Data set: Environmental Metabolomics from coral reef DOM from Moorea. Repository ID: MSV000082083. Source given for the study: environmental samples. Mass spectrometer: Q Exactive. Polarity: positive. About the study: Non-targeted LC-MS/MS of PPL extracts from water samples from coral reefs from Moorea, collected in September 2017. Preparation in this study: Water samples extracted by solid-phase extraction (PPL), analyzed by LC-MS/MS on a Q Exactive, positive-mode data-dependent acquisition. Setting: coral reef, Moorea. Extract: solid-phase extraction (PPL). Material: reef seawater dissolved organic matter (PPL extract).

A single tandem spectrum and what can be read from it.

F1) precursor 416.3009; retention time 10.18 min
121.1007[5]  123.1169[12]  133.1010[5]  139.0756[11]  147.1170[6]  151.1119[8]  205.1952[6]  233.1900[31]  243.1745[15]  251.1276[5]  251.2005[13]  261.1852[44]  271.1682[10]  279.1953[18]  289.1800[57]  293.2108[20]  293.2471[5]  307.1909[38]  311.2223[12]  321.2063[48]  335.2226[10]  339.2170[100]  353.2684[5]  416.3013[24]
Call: Likely formula C22H38O6 ([M+NH4]+, ion C22H42NO6+).
